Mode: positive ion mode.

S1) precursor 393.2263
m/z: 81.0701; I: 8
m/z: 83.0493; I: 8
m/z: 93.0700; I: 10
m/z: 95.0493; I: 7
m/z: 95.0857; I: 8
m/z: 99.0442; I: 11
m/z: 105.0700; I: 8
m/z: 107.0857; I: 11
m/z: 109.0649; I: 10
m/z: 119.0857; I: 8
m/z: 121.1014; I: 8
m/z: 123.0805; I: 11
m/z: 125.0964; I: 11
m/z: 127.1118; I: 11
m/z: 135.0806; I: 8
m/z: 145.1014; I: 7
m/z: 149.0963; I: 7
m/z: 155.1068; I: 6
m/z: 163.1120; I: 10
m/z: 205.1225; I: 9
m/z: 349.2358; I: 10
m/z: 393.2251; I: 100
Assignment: Likely formula C20H34O6 ([M+Na]+, ion C20H34NaO6+). Elutes at 10.4 min.
Peak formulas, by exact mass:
81.0701 C6H9+
83.0493 C5H7O+
93.0700 C7H9+
95.0493 C6H7O+
95.0857 C7H11+
99.0442 C5H7O2+
105.0700 C8H9+
107.0857 C8H11+
109.0649 C7H9O+
119.0857 C9H11+
121.1014 C9H13+
123.0805 C8H11O+
125.0964 C8H13O+
127.1118 C8H15O+
135.0806 C9H11O+
145.1014 C11H13+
149.0963 C10H13O+
155.1068 C9H15O2+
163.1120 C11H15O+
205.1225 C13H17O2+
349.2358 C19H34NaO4+ (loss of CO2)
393.2251 precursor

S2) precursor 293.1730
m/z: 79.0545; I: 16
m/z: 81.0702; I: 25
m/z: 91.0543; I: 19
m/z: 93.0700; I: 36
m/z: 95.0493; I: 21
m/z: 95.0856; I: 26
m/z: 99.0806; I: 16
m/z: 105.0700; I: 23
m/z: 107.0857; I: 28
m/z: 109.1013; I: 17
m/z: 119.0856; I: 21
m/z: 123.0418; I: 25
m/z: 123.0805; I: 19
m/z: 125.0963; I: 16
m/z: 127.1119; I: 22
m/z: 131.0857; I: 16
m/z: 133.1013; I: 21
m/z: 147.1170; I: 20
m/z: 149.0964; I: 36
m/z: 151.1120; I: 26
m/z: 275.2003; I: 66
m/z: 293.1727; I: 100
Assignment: Tentative composition C15H26NaO4+. This spectrum alone may not be enough to confirm it. Elutes at 10.5 min.
Peak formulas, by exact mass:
79.0545 C6H7+
81.0702 C6H9+
91.0543 C7H7+
93.0700 C7H9+
95.0493 C6H7O+
95.0856 C7H11+
99.0806 C6H11O+
105.0700 C8H9+
107.0857 C8H11+
109.1013 C8H13+
119.0856 C9H11+
123.0418 C5H8NaO2+
123.0805 C8H11O+
125.0963 C8H13O+
127.1119 C8H15O+
131.0857 C10H11+
133.1013 C10H13+
147.1170 C11H15+
149.0964 C10H13O+
151.1120 C10H15O+
293.1727 precursor

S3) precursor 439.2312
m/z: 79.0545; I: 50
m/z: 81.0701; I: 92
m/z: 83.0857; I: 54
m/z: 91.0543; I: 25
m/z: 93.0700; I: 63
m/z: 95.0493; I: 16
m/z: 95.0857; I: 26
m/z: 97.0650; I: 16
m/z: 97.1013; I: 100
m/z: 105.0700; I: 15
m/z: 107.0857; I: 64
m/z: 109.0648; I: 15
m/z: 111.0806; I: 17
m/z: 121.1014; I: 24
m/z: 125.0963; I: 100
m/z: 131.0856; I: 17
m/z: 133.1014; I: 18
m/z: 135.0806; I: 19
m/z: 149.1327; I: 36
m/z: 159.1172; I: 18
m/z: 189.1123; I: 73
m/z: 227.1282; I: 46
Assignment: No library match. Ranked ion formulas (unconfirmed): C23H35O8+ 0.24. Fragments with one fitting formula: 159.1172 C12H15+, 149.1327 C11H17+, 135.0806 C9H11O+, 133.1014 C10H13+, 131.0856 C10H11+, 125.0963 C8H13O+, 121.1014 C9H13+, 111.0806 C7H11O+, 109.0648 C7H9O+, 107.0857 C8H11+, 105.0700 C8H9+, 97.1013 C7H13+, 97.0650 C6H9O+, 95.0857 C7H11+, 95.0493 C6H7O+, 93.0700 C7H9+, 91.0543 C7H7+, 83.0857 C6H11+, 81.0701 C6H9+, 79.0545 C6H7+. Commonly read as 91.0543 (benzyl or tropylium), though other structures fit. Elutes at 10.5 min.

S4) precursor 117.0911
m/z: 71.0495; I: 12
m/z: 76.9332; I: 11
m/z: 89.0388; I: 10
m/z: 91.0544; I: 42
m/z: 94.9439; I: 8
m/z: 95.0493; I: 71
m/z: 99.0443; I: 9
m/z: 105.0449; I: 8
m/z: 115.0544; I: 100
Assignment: Likely formula C6H12O2 ([M+H]+, ion C6H13O2+). Elutes at 10.2 min.

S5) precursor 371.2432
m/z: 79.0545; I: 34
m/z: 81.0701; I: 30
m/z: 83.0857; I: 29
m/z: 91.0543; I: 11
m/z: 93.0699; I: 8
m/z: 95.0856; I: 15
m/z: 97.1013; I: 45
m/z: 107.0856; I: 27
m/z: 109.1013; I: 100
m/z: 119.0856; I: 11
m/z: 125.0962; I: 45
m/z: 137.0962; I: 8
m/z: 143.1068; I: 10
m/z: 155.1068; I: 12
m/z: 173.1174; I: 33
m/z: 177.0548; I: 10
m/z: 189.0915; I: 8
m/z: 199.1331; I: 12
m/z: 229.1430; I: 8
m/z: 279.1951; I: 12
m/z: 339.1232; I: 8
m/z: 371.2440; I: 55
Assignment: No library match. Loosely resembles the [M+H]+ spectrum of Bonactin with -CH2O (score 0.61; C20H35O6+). Ranked ion formulas (unconfirmed): C20H35O6+ 0.90. If right, neutral C20H34O6, [M+H]+. If C20H35O6+: fragments: 279.1951 C17H27O3+, 229.1430 C12H21O4+, 199.1331 C11H19O3+, 189.0915 C12H13O2+, 177.0548 C10H9O3+, 173.1174 C9H17O3+, 155.1068 C9H15O2+, 143.1068 C8H15O2+, 137.0962 C9H13O+, 125.0962 C8H13O+, 119.0856 C9H11+, 109.1013 C8H13+, 107.0856 C8H11+, 97.1013 C7H13+, 95.0856 C7H11+, 93.0699 C7H9+, 91.0543 C7H7+, 83.0857 C6H11+, 81.0701 C6H9+, 79.0545 C6H7+. Elutes at 10.2 min.

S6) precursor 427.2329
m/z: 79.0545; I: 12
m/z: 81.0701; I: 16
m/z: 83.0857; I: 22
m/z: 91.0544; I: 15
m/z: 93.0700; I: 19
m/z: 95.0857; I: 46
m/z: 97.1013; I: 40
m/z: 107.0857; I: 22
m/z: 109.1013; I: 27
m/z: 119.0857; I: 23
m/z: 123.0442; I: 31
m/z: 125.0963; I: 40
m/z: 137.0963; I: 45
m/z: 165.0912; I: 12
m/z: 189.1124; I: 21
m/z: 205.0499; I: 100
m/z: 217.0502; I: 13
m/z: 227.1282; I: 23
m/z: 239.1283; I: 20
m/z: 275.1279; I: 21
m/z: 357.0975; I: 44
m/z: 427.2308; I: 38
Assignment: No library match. Ranked ion formulas (unconfirmed): C22H35O8+ 0.88. If C22H35O8+: assigned ions: 239.1283 C13H19O4+, 227.1282 C12H19O4+, 217.0502 C12H9O4+, 205.0499 C11H9O4+, 189.1124 C9H17O4+, 165.0912 C10H13O2+, 137.0963 C9H13O+, 125.0963 C8H13O+, 123.0442 C7H7O2+, 119.0857 C9H11+, 109.1013 C8H13+, 107.0857 C8H11+, 97.1013 C7H13+, 95.0857 C7H11+, 93.0700 C7H9+, 91.0544 C7H7+, 83.0857 C6H11+, 81.0701 C6H9+, 79.0545 C6H7+. Elutes at 10.2 min.

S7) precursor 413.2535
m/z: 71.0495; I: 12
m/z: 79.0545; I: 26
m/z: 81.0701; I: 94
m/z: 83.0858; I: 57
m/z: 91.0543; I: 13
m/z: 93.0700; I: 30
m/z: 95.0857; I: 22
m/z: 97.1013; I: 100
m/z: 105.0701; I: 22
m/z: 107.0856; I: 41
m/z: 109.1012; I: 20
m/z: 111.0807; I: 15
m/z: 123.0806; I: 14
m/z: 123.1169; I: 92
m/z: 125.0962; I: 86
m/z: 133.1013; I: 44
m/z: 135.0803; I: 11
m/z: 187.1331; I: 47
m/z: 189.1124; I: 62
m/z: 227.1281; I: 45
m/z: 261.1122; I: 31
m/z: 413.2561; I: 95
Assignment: Tentative composition C22H37O7+. Elutes at 10.5 min.
Peak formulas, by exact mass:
71.0495 C4H7O+
79.0545 C6H7+
81.0701 C6H9+
83.0858 C6H11+
91.0543 C7H7+
93.0700 C7H9+
95.0857 C7H11+
97.1013 C7H13+
105.0701 C8H9+
107.0856 C8H11+
109.1012 C8H13+
111.0807 C7H11O+
123.0806 C8H11O+
123.1169 C9H15+
125.0962 C8H13O+
133.1013 C10H13+
135.0803 C9H11O+
187.1331 C10H19O3+
189.1124 C9H17O4+
227.1281 C12H19O4+
413.2561 precursor

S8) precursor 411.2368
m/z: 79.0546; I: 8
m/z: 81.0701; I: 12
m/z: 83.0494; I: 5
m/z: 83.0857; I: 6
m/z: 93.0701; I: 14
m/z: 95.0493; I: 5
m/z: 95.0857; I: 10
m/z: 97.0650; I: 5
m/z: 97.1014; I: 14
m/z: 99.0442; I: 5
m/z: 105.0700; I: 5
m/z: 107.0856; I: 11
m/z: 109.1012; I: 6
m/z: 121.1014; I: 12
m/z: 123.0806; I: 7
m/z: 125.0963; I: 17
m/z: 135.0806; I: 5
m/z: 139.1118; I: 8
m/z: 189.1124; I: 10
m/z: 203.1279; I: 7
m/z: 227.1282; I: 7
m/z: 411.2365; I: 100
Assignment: Tentative composition C22H35O7+. Another ion of the same compound would help confirm this. Elutes at 10.3 min.
Peak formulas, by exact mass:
79.0546 C6H7+
81.0701 C6H9+
83.0494 C5H7O+
83.0857 C6H11+
93.0701 C7H9+
95.0493 C6H7O+
95.0857 C7H11+
97.0650 C6H9O+
97.1014 C7H13+
99.0442 C5H7O2+
105.0700 C8H9+
107.0856 C8H11+
109.1012 C8H13+
121.1014 C9H13+
123.0806 C8H11O+
125.0963 C8H13O+
135.0806 C9H11O+
139.1118 C9H15O+
189.1124 C9H17O4+
203.1279 C10H19O4+
227.1282 C12H19O4+
411.2365 precursor

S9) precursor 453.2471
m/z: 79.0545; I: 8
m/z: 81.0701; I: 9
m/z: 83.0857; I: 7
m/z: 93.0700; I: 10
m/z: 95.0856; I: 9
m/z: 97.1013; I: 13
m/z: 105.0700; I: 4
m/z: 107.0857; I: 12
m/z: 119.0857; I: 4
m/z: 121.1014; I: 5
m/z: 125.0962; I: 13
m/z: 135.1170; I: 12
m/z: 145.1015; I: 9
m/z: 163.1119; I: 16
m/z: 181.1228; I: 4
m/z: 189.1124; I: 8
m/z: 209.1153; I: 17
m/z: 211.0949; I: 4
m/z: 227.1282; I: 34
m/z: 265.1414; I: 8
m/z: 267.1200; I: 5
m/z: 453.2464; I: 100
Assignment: The ion at 227.1282 would be the monomer if this is a proton-bound dimer. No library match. Ranked ion formulas (unconfirmed): C22H38NaO8+ 0.12. Fragments with one fitting formula: 163.1119 C11H15O+, 145.1015 C11H13+, 135.1170 C10H15+, 125.0962 C8H13O+, 121.1014 C9H13+, 119.0857 C9H11+, 107.0857 C8H11+, 105.0700 C8H9+, 97.1013 C7H13+, 95.0856 C7H11+, 93.0700 C7H9+, 83.0857 C6H11+, 81.0701 C6H9+, 79.0545 C6H7+. Elutes at 10.5 min.

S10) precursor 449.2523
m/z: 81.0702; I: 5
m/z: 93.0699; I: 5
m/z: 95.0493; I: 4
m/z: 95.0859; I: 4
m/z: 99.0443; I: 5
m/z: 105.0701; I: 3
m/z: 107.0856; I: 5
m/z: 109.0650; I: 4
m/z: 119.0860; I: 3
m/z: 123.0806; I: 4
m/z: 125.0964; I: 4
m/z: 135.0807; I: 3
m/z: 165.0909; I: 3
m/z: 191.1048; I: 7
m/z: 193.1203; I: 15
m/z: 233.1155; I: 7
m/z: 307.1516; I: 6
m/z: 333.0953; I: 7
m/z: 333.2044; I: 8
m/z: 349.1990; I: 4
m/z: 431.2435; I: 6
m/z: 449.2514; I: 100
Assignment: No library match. Ranked ion formulas (unconfirmed): C23H38NaO7+ 0.36. Fragments with one fitting formula: 135.0807 C9H11O+, 125.0964 C8H13O+, 123.0806 C8H11O+, 119.0860 C9H11+, 109.0650 C7H9O+, 107.0856 C8H11+, 105.0701 C8H9+, 99.0443 C5H7O2+, 95.0859 C7H11+, 95.0493 C6H7O+, 93.0699 C7H9+, 81.0702 C6H9+. Elutes at 10.4 min.

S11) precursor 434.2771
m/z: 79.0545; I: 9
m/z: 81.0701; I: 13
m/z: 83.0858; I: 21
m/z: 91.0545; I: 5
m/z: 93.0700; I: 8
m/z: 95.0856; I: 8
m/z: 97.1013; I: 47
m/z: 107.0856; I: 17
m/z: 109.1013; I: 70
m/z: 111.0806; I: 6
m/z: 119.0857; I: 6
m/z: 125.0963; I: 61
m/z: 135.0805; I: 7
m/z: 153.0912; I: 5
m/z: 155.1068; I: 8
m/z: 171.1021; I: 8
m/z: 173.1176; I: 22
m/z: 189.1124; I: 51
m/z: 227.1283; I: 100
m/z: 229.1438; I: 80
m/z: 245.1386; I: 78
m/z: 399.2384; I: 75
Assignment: Likely formula C21H36O8 ([M+NH4]+, ion C21H40NO8+). Elutes at 10.4 min.
Peak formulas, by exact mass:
79.0545 C6H7+
81.0701 C6H9+
83.0858 C6H11+
91.0545 C7H7+
93.0700 C7H9+
95.0856 C7H11+
97.1013 C7H13+
107.0856 C8H11+
109.1013 C8H13+
111.0806 C7H11O+
119.0857 C9H11+
125.0963 C8H13O+
135.0805 C9H11O+
153.0912 C9H13O2+
155.1068 C9H15O2+
171.1021 C9H15O3+
173.1176 C9H17O3+
189.1124 C9H17O4+
227.1283 C12H19O4+
229.1438 C12H21O4+
245.1386 C12H21O5+
399.2384 C21H35O7+ (loss of H2O + NH3)

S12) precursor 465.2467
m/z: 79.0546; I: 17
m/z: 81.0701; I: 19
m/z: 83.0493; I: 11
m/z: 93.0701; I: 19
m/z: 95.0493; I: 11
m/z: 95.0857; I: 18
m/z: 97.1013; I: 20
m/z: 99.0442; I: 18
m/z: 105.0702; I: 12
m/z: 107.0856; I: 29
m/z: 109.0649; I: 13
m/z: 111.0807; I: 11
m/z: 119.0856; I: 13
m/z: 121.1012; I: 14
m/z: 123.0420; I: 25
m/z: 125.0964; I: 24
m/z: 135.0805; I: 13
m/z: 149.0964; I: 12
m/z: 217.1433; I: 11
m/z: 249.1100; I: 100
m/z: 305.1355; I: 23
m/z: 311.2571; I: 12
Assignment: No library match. Formula: undetermined. Fragments with one fitting formula: 149.0964 C10H13O+, 135.0805 C9H11O+, 125.0964 C8H13O+, 121.1012 C9H13+, 119.0856 C9H11+, 111.0807 C7H11O+, 109.0649 C7H9O+, 107.0856 C8H11+, 105.0702 C8H9+, 99.0442 C5H7O2+, 97.1013 C7H13+, 95.0857 C7H11+, 95.0493 C6H7O+, 93.0701 C7H9+, 83.0493 C5H7O+, 81.0701 C6H9+, 79.0546 C6H7+. Elutes at 10.3 min.

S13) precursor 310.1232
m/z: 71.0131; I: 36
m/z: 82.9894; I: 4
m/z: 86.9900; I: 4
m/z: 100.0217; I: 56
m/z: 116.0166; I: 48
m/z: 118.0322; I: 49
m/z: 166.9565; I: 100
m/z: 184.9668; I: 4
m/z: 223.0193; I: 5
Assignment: Tentative composition C12H25NO4PS+. Elutes at 10.5 min.
Possible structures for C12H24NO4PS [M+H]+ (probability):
CCCCOP(=O)(OCCCC)SC=CC(=O)NC (in silico) 13%
something else 87%
Peak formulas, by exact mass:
82.9894 H4O3P+
86.9900 C3H3OS+
100.0217 C4H6NS+
116.0166 C4H6NOS+
118.0322 C4H8NOS+
166.9565 C3H4O4PS+
223.0193 C7H12O4PS+ (loss of C5H13N)

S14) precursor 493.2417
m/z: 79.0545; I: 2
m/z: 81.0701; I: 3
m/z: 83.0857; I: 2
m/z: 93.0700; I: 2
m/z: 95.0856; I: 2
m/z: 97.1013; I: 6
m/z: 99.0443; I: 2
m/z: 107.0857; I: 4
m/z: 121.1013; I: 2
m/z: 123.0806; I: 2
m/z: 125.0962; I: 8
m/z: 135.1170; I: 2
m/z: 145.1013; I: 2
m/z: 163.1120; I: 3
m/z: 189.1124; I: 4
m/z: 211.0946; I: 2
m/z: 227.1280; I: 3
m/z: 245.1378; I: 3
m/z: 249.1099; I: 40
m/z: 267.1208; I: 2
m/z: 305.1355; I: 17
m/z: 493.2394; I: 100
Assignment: Likely formula C24H38O9 ([M+Na]+, ion C24H38NaO9+). Elutes at 10.4 min.
Peak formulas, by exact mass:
79.0545 C6H7+
81.0701 C6H9+
83.0857 C6H11+
93.0700 C7H9+
95.0856 C7H11+
97.1013 C7H13+
99.0443 C5H7O2+
107.0857 C8H11+
121.1013 C9H13+
123.0806 C8H11O+
125.0962 C8H13O+
135.1170 C10H15+
145.1013 C11H13+
163.1120 C11H15O+
189.1124 C9H17O4+
211.0946 C9H16NaO4+
227.1280 C12H19O4+
245.1378 C12H21O5+
249.1099 C12H18NaO4+
267.1208 C12H20NaO5+
305.1355 C15H22NaO5+
493.2394 precursor

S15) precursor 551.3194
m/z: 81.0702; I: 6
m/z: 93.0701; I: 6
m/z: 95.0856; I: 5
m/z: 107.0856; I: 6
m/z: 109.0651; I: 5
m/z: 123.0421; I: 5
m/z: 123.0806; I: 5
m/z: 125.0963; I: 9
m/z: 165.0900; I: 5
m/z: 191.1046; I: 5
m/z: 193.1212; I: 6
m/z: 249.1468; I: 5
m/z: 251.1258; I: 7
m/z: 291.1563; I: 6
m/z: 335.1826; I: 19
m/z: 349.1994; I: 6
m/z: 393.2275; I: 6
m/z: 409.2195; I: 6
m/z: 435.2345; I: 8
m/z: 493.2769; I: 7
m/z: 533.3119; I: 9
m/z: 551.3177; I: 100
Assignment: Tentative composition C28H48NaO9+. Elutes at 10.2 min.
Peak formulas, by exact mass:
81.0702 C6H9+
93.0701 C7H9+
95.0856 C7H11+
107.0856 C8H11+
109.0651 C7H9O+
123.0421 C5H8NaO2+
123.0806 C8H11O+
125.0963 C8H13O+
191.1046 C10H16NaO2+
249.1468 C13H22NaO3+
251.1258 C12H20NaO4+
291.1563 C15H24NaO4+
335.1826 C17H28NaO5+
349.1994 C18H30NaO5+
393.2275 C22H33O6+
409.2195 C20H34NaO7+
435.2345 C22H36NaO7+
493.2769 C25H42NaO8+ (loss of C3H6O)
551.3177 precursor

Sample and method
Sample origin: Solanum lycopersicum
Instrument: Q Exactive
Run details: extract: methanol-water (1:1); material: Seed; method: Scherzo column, positive ESI, Q Exactive
Study: Tomato Endophyte Positive Mode
